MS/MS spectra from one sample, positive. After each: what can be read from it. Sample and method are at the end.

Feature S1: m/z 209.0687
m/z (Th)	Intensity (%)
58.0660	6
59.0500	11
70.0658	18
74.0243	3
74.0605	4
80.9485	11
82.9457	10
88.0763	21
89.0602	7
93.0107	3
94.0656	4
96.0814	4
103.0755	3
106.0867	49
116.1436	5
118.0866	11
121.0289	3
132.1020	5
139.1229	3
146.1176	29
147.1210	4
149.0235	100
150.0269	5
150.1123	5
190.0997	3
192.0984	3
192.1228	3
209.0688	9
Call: Small ions: 106.0867 C4H12NO2+, 88.0763 C4H10NO+, 70.0658 C4H8N+. RT 44 s.

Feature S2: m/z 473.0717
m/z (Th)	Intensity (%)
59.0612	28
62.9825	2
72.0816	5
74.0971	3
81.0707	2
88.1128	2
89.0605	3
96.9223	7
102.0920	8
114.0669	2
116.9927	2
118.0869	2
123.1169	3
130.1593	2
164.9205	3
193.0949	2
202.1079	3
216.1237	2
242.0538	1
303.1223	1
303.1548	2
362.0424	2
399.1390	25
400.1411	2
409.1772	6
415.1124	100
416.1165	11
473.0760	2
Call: Small ions: 102.0920 C5H12NO+, 72.0816 C4H10N+, 59.0612 C2H7N2+. RT 44 s.

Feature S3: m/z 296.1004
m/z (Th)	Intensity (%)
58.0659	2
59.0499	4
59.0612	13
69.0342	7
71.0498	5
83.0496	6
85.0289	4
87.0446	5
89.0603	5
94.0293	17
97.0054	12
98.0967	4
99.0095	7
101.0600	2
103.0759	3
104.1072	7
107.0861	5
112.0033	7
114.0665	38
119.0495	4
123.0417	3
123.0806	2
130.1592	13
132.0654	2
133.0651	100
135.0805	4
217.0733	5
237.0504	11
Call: Small ions: 114.0665 C4H8N3O+, 94.0293 C5H4NO+, 59.0612 C2H7N2+. Ranked ion formulas (unconfirmed): C9H19N3O6P+, score 0.10. RT 45 s.

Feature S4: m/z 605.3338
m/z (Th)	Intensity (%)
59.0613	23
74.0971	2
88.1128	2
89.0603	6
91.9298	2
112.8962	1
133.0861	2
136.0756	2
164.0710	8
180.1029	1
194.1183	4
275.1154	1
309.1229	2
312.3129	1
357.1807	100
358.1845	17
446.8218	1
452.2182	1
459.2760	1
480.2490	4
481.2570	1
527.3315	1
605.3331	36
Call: Fragment formulas: 480.2490 C27H34N3O5+, 357.1807 C20H25N2O4+, 194.1183 C11H16NO2+, 164.0710 C9H10NO2+, 59.0613 C2H7N2+. Ion C34H45N4O6+, likely [M+H]+ of C34H44N4O6; structure open. Estimated probability 0.75. RT 48 s.

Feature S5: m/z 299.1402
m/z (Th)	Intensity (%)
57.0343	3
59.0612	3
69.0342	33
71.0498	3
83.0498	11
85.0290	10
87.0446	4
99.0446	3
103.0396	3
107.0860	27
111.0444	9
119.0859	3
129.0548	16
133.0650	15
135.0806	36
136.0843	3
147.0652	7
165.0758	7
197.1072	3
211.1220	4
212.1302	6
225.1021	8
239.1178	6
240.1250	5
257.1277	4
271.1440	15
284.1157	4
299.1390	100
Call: Ranked ion formulas (unconfirmed): C17H19N2O3+, score 0.75; C15H24O4P+, score 0.09. The first would be C17H18N2O3 as [M+H]+. Under C17H19N2O3+: main product ions: 271.1440 C16H19N2O2+, 135.0806 C9H11O+, 133.0650 C9H9O+, 129.0548 C6H9O3+, 107.0860 C8H11+, 69.0342 C4H5O+. RT 48 s.

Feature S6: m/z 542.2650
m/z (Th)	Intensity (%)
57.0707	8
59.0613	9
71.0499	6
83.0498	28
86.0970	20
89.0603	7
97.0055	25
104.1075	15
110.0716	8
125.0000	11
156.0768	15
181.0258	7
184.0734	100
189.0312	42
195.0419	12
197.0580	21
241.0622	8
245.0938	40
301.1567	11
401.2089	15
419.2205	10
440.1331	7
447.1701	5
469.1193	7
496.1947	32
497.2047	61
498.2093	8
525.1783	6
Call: Small ions: 104.1075 C5H14NO+, 86.0970 C5H12N+, 83.0498 C5H7O+. RT 57 s.

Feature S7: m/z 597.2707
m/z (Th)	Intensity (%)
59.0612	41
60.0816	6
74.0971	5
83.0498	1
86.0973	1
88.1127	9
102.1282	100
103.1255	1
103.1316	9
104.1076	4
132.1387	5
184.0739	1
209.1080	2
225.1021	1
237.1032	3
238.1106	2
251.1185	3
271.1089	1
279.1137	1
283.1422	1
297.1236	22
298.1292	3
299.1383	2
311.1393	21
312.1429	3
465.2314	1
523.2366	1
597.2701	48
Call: Small ions: 102.1282 C6H16N+, 88.1127 C5H14N+, 59.0612 C2H7N2+. RT 57 s.

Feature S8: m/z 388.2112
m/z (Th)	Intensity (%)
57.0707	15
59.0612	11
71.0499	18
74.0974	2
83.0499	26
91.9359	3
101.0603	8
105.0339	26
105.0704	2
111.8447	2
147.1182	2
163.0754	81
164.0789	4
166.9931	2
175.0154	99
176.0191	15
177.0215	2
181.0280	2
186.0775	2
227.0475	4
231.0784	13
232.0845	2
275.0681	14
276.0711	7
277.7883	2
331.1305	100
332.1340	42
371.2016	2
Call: Tentative composition C22H30NO5+. This scan alone may not settle the call. Some main peaks are unassigned, so the spectrum may be mixed. RT 63 s.

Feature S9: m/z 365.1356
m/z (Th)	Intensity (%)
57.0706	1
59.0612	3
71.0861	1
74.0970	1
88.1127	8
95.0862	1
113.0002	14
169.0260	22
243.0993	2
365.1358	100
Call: Tentatively Di(propylene glycol) dibenzoate, CC(COCC(C)OC(=O)c1ccccc1)OC(=O)c1ccccc1 or a related isomer (C20H22O5, [M+Na]+). Another ion of the same compound would help confirm this. Estimated probability 0.62. RT 63 s.

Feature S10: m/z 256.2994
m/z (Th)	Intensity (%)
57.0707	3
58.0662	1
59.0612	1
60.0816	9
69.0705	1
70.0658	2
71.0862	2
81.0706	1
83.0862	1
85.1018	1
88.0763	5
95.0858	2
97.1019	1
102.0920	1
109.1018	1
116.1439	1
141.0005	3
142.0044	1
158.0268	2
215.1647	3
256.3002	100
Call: Fragment formulas: 60.0816 C3H10N+, 57.0707 C4H9+. Composition C17H38N+; not identified further. RT 67 s.

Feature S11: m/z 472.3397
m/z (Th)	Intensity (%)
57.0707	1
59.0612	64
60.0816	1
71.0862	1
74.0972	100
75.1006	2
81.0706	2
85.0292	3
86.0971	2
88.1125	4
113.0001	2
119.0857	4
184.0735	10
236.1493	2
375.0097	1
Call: Small ions: 74.0972 C4H12N+, 59.0612 C2H7N2+. RT 70 s.

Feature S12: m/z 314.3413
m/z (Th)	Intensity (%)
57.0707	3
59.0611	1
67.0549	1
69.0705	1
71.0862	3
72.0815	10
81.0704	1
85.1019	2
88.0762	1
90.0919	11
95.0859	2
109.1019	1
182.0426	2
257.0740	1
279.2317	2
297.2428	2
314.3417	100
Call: Likely hexadecyl-(2-hydroxyethyl)-dimethylazanium, CCCCCCCCCCCCCCCC[N+](C)(C)CCO or a close isomer (C20H44NO, [M]+). Likely class: Organonitrogen compounds. Estimated probability 0.71. RT 87 s.
Chance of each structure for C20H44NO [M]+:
  hexadecyl-(2-hydroxyethyl)-dimethylazanium, CCCCCCCCCCCCCCCC[N+](C)(C)CCO: 0.71
  none of these: 0.29

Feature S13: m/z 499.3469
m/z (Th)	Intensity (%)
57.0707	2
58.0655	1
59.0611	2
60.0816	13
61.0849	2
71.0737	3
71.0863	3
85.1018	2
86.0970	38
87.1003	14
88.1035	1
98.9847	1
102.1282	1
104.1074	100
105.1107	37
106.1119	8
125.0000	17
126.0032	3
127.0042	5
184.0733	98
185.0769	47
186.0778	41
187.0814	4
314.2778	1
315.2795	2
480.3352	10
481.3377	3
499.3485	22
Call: Small ions: 104.1074 C5H14NO+, 86.0970 C5H12N+, 60.0816 C3H10N+. RT 90 s.

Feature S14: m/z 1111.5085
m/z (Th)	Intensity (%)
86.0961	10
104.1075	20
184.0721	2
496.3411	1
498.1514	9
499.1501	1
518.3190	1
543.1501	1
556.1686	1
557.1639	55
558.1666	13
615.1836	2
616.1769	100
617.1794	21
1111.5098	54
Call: Small ions: 104.1075 C5H14NO+, 86.0961 C5H12N+. RT 94 s.

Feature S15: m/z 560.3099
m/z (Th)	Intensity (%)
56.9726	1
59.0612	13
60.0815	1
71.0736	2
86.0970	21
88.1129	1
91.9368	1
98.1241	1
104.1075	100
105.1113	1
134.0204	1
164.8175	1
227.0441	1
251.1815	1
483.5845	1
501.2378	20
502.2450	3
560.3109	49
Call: Neutral losses: C3H9N to 501.2378. Fragment formulas: 104.1075 C5H14NO+, 86.0970 C5H12N+. Probably LPC 18:1, C26H52NO7P, as [M+K]+. Estimated probability 0.74. RT 96 s.

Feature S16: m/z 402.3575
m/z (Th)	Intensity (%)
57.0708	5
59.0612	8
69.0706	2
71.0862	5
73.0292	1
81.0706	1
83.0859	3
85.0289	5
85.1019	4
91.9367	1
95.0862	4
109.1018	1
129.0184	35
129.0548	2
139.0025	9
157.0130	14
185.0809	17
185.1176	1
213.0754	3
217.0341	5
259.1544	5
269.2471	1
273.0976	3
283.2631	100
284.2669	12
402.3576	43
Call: Tentative composition C23H48NO4+. Estimated probability 0.56. RT 96 s.

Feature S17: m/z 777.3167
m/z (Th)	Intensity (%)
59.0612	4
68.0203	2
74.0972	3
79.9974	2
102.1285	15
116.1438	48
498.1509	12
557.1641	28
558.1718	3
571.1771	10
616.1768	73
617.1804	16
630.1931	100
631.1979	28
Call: Small ions: 116.1438 C7H18N+, 102.1285 C6H16N+. RT 116 s.

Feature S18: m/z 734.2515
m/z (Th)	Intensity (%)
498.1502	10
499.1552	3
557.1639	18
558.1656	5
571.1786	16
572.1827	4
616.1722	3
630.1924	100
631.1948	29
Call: Ranked ion formulas (unconfirmed): C31H44NO19+, score 0.44. RT 122 s.

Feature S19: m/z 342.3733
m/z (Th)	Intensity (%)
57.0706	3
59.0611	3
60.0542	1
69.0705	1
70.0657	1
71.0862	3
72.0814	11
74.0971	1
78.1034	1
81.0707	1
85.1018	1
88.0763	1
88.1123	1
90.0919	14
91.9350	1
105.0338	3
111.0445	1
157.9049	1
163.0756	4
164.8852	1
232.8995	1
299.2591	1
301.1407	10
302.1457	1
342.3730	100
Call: Small ions: 90.0919 C4H12NO+, 72.0814 C4H10N+, 57.0706 C4H9+. RT 123 s.

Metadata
Source: Homo sapiens
Extract: chloroform/methanol (2:1)
Material: plasma
Data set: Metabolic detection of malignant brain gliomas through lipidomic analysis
Tags: Malignant brain gliomas, Lipidomics
Accession: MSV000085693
